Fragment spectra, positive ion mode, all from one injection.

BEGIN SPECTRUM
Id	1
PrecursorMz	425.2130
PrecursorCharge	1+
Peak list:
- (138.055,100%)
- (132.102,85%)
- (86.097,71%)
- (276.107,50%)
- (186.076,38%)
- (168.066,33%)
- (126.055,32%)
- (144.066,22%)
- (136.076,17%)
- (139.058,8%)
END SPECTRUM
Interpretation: By mass alone: 144.066 C6H10NO3+, 86.097 C5H12N+. Possible markers: 86.097 (leucine or isoleucine immonium). No confident formula. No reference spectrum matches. Retention 0.4 min.

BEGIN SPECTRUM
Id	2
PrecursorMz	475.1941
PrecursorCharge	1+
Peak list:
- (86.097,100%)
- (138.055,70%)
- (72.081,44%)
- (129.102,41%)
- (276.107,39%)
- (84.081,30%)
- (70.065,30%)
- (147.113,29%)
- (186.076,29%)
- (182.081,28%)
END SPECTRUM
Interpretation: By mass alone: 147.113 C6H15N2O2+, 86.097 C5H12N+, 84.081 C5H10N+, 72.081 C4H10N+, 70.065 C4H8N+. Possible markers: 86.097 (leucine or isoleucine immonium), 84.081 (lysine or pipecolate immonium), 70.065 (proline immonium). Tentative formulas, best first: C20H31N2O11+ (score 0.16, explains 100%). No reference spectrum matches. Retention 0.4 min.

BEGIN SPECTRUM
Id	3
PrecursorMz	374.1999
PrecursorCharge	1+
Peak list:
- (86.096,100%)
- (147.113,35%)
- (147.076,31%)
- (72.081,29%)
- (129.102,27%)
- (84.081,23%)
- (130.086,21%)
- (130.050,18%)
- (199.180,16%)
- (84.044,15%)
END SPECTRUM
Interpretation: By mass alone: 147.113 C6H15N2O2+, 147.076 C5H11N2O3+, 130.050 C5H8NO3+, 86.096 C5H12N+, 84.081 C5H10N+, 84.044 C4H6NO+, 72.081 C4H10N+. Possible markers: 86.096 (leucine or isoleucine immonium), 84.081 (lysine or pipecolate immonium), 84.044 (glutamate or glutamine fragment). No confident formula. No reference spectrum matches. Retention 0.4 min.

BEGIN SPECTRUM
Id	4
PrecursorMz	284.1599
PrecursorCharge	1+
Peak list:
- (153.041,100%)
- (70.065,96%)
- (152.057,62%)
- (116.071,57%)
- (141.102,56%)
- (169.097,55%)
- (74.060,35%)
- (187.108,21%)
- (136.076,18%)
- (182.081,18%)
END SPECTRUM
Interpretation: The ion is C13H22N3O4+. (p = 0.94). Retention 0.4 min.
Annotated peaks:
- 70.065 = C4H8N+
- 74.060 = C3H8NO+
- 116.071 = C5H10NO2+ (C8H12N2O2 lost)
- 136.076 = C8H10NO+ (C5H12N2O3 lost)
- 141.102 = C7H13N2O+ (C6H9NO3 lost)
- 169.097 = C8H13N2O2+ (C5H9NO2 lost)
- 182.081 = C9H12NO3+ (C4H10N2O lost)
- 187.108 = C8H15N2O3+ (C5H7NO lost)

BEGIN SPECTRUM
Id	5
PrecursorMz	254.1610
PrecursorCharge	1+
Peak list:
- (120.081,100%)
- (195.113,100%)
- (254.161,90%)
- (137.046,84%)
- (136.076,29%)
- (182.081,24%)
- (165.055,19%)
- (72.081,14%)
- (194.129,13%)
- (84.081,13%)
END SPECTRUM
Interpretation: Tentatively Verpacamide A, NC(N)=NCCCC1NC(=O)C2CCCN2C1=O or a related isomer (C11H19N5O2, [M+H]+). Likely class: Carboxylic acids and derivatives. (p = 0.51). Retention 0.4 min.
Annotated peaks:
- 72.081 = C4H10N+ (C7H10N4O2 lost)
- 84.081 = C5H10N+ (C6H10N4O2 lost)
- 136.076 = C8H10NO+ (C3H10N4O lost)
- 137.046 = C5H5N4O+ (C6H15NO lost)
- 194.129 = C10H16N3O+ (CH4N2O lost)
- 195.113 = C10H15N2O2+ (CH5N3 lost)
- 254.161 = precursor
Chance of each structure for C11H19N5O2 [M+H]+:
- 0.51 Verpacamide A, NC(N)=NCCCC1NC(=O)C2CCCN2C1=O
- 0.49 something else

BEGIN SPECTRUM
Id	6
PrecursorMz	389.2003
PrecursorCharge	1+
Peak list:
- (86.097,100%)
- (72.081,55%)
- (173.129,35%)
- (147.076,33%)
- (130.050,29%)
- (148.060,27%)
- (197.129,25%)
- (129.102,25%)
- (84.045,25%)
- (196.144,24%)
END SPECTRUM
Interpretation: By mass alone: 147.076 C5H11N2O3+, 130.050 C5H8NO3+, 86.097 C5H12N+, 84.045 C4H6NO+, 72.081 C4H10N+. Possible markers: 86.097 (leucine or isoleucine immonium), 84.045 (glutamate or glutamine fragment). No confident formula. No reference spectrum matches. Retention 0.5 min.

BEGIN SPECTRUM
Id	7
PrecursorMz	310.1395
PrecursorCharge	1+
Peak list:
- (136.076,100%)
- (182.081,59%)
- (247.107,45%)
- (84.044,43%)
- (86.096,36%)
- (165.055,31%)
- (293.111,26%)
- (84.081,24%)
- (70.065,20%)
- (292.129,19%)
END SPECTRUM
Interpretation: Tentatively Gln-Tyr, NC(=O)CCC(N)C(=O)NC(Cc1ccc(O)cc1)C(=O)O or a related isomer (C14H19N3O5, [M+H]+). Likely class: Carboxylic acids and derivatives. (p = 0.69). Retention 0.5 min.
Annotated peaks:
- 70.065 = C4H8N+
- 84.044 = C4H6NO+
- 84.081 = C5H10N+
- 86.096 = C5H12N+
- 136.076 = C8H10NO+ (C6H10N2O4 lost)
- 165.055 = C9H9O3+ (C5H11N3O2 lost)
- 182.081 = C9H12NO3+ (C5H8N2O2 lost)
- 247.107 = C13H15N2O3+ (CH5NO2 lost)
- 292.129 = C14H18N3O4+ (H2O lost)
Chance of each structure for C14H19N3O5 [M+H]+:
- 0.69 Gln-Tyr, NC(=O)CCC(N)C(=O)NC(Cc1ccc(O)cc1)C(=O)O
- 0.31 something else

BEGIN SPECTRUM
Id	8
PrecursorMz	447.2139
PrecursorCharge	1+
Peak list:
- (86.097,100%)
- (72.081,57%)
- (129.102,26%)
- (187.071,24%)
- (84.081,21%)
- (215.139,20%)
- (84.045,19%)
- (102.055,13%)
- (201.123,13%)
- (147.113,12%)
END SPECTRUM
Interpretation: By mass alone: 147.113 C6H15N2O2+, 102.055 C4H8NO2+, 86.097 C5H12N+, 84.081 C5H10N+, 84.045 C4H6NO+, 72.081 C4H10N+. Possible markers: 86.097 (leucine or isoleucine immonium), 84.081 (lysine or pipecolate immonium), 84.045 (glutamate or glutamine fragment). Tentative formulas, best first: C23H31N2O7+ (score 0.11, explains 100%). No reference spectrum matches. Retention 0.5 min.

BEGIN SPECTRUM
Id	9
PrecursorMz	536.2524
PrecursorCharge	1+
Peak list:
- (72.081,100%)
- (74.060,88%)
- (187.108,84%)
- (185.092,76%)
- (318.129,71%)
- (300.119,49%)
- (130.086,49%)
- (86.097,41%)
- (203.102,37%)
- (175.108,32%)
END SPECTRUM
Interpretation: By mass alone: 86.097 C5H12N+, 74.060 C3H8NO+, 72.081 C4H10N+. Possible markers: 86.097 (leucine or isoleucine immonium). No confident formula. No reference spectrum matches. Retention 0.5 min.

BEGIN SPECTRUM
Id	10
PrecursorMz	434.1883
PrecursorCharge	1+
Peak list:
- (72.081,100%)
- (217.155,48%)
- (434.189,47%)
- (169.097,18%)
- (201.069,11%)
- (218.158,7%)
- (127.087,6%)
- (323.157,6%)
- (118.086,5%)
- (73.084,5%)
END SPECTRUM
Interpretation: Ion C17H32N5O4S2+, likely [M+H]+ of C17H31N5O4S2; structure open. A better scan would help confirm this. (p = 0.77). Retention 0.5 min.
Annotated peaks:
- 72.081 = C4H10N+
- 118.086 = C5H12NO2+
- 127.087 = C6H11N2O+
- 169.097 = C8H13N2O2+
- 217.155 = C10H21N2O3+
- 323.157 = C12H27N4O2S2+ (C5H5NO2 lost)
- 434.189 = precursor

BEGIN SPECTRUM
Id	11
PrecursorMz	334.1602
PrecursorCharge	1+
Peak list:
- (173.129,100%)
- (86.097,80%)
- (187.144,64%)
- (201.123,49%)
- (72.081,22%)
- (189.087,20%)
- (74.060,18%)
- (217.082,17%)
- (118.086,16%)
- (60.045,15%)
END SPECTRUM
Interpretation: Ion C13H24N3O7+, likely [M+H]+ of C13H23N3O7; structure open. Likely class: Polypeptides. (p = 0.97). Retention 0.5 min.
Annotated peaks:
- 60.045 = C2H6NO+
- 72.081 = C4H10N+
- 74.060 = C3H8NO+
- 86.097 = C5H12N+
- 118.086 = C5H12NO2+
- 173.129 = C8H17N2O2+ (C5H7NO5 lost)
- 187.144 = C9H19N2O2+ (C4H5NO5 lost)
- 189.087 = C7H13N2O4+ (C6H11NO3 lost)
- 201.123 = C9H17N2O3+ (C4H7NO4 lost)
- 217.082 = C8H13N2O5+ (C5H11NO2 lost)
Chance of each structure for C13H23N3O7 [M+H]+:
- 0.11 Ser-Leu-Asp, CC(C)CC(NC(=O)C(N)CO)C(=O)NC(CC(=O)O)C(=O)O
- 0.03 Ser-Ile-Asp, CCC(C)C(NC(=O)C(N)CO)C(=O)NC(CC(=O)O)C(=O)O
- 0.86 something else

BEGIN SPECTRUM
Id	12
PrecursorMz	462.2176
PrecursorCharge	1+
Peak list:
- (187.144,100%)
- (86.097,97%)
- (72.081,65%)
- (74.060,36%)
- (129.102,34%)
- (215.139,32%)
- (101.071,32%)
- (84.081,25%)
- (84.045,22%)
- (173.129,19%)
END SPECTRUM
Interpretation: Best ion formula, uncertain: C18H32N5O9+. (p = 0.72). Retention 0.5 min.
Annotated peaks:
- 72.081 = C4H10N+
- 74.060 = C3H8NO+
- 84.045 = C4H6NO+
- 84.081 = C5H10N+
- 86.097 = C5H12N+
- 101.071 = C4H9N2O+
- 173.129 = C8H17N2O2+
- 187.144 = C9H19N2O2+
- 215.139 = C10H19N2O3+

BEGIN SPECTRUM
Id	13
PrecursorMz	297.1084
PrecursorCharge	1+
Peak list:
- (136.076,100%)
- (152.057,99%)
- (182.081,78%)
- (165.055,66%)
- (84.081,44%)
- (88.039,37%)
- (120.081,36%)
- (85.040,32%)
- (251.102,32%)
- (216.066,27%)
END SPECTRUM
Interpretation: [M+H]+ of C13H16N2O6; probably Aspartyltyrosine, NC(CC(=O)O)C(=O)NC(Cc1ccc(O)cc1)C(=O)O or a near isomer. Likely class: Carboxylic acids and derivatives. (p = 0.76). Retention 0.5 min.
Annotated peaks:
- 84.081 = C5H10N+
- 85.040 = C3H5N2O+
- 88.039 = C3H6NO2+
- 136.076 = C8H10NO+ (C5H7NO5 lost)
- 165.055 = C9H9O3+ (C4H8N2O3 lost)
- 182.081 = C9H12NO3+ (C4H5NO3 lost)
- 216.066 = C12H10NO3+ (CH7NO3 lost)
- 251.102 = C12H15N2O4+ (CH2O2 lost)
Chance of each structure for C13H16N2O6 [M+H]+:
- 0.76 Aspartyltyrosine, NC(CC(=O)O)C(=O)NC(Cc1ccc(O)cc1)C(=O)O
- 0.03 NC(CC(=O)NC(Cc1ccc(O)cc1)C(=O)O)C(=O)O
- 0.21 something else

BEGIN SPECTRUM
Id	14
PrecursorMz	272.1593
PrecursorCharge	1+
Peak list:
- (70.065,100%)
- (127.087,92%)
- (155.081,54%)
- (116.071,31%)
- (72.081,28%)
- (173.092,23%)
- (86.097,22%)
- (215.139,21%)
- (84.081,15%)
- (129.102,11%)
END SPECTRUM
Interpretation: Tentatively Gly-Pro-Val, CC(C)C(NC(=O)C1CCCN1C(=O)CN)C(=O)O or a related isomer (C12H21N3O4, [M+H]+). (p = 0.65). Retention 0.5 min.
Annotated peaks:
- 70.065 = C4H8N+
- 72.081 = C4H10N+
- 84.081 = C5H10N+ (C7H12N2O4 lost)
- 86.097 = C5H12N+ (C7H10N2O4 lost)
- 116.071 = C5H10NO2+ (C7H12N2O2 lost)
- 127.087 = C6H11N2O+ (C6H11NO3 lost)
- 155.081 = C7H11N2O2+ (C5H11NO2 lost)
- 173.092 = C7H13N2O3+ (C5H9NO lost)
- 215.139 = C10H19N2O3+ (C2H3NO lost)
Chance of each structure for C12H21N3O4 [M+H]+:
- 0.65 Gly-Pro-Val, CC(C)C(NC(=O)C1CCCN1C(=O)CN)C(=O)O
- 0.35 something else

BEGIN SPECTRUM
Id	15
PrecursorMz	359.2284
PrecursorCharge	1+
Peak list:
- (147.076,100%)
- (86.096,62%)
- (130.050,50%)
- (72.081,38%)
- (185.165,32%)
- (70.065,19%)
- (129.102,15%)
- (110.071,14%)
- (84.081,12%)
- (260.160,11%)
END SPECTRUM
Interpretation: Ion C16H31N4O5+, likely [M+H]+ of C16H30N4O5; structure open. Likely class: Polypeptides. (p = 0.96). Retention 0.6 min.
Annotated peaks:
- 70.065 = C4H8N+
- 72.081 = C4H10N+
- 84.081 = C5H10N+
- 86.096 = C5H12N+
- 110.071 = C5H8N3+
- 130.050 = C5H8NO3+
- 147.076 = C5H11N2O3+
- 185.165 = C10H21N2O+ (C6H10N2O4 lost)
- 260.160 = C11H22N3O4+ (C5H9NO lost)
Chance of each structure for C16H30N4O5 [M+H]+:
- 0.21 Val-Leu-Gln, CC(C)CC(NC(=O)C(N)C(C)C)C(=O)NC(CCC(N)=O)C(=O)O
- 0.12 Val-Ile-Gln, CCC(C)C(NC(=O)C(N)C(C)C)C(=O)NC(CCC(N)=O)C(=O)O
- 0.67 something else

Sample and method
Organism or sample type: Mus musculus
Mass spectrometer: Q Exactive
Study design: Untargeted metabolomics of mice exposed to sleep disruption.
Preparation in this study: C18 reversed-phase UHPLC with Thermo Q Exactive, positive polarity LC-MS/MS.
Strain: C57BL/6N
Method: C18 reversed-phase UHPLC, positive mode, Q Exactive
Treatment: sleep disruption (group not specified)
Data set: ONR MouseStudy
Keywords: Sleep disruption
